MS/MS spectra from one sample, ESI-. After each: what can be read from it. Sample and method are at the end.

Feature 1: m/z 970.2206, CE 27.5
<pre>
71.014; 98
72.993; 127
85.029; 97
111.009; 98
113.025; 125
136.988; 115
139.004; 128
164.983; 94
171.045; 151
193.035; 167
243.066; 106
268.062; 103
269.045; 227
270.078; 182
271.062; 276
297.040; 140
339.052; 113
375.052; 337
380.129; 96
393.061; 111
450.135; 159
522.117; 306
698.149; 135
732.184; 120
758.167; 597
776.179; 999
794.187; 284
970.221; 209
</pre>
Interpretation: Low-mass fragments fit 113.025 C5H5O3-, 111.009 C5H3O3-, 85.029 C4H5O2-, 72.993 C2HO3-, 71.014 C3H3O2-. No formula scored well. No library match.

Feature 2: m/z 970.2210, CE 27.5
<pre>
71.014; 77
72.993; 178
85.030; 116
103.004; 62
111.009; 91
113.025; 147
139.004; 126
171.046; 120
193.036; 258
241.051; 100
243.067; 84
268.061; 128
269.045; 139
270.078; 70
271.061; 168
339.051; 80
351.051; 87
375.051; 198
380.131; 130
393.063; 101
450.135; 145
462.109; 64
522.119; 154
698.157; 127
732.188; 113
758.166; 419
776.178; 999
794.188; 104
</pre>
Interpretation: Precursor loses C6H8O6 to 794.188. Low-mass fragments fit 113.025 C5H5O3-, 111.009 C5H3O3-, 103.004 C3H3O4-, 85.030 C4H5O2-, 72.993 C2HO3-, 71.014 C3H3O2-. No formula scored well. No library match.

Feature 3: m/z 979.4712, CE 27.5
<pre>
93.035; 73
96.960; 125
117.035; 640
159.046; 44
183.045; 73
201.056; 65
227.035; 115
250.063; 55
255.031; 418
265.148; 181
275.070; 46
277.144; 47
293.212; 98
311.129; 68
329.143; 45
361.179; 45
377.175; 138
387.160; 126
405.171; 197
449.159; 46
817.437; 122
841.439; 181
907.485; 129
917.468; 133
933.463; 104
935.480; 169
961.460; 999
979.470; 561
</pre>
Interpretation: Precursor loses H2O to 961.460. Low-mass fragments fit 93.035 C6H5O-. No formula scored well. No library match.

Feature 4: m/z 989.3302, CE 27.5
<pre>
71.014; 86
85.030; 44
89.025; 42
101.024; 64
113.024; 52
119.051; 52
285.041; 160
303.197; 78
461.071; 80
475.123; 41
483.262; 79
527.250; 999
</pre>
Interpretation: Low-mass fragments fit 113.024 C5H5O3-, 101.024 C4H5O3-, 71.014 C3H3O2-. No formula scored well. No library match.

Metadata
Species named by the depositors: Scutellaria barbata
MS platform: Q Exactive
Title: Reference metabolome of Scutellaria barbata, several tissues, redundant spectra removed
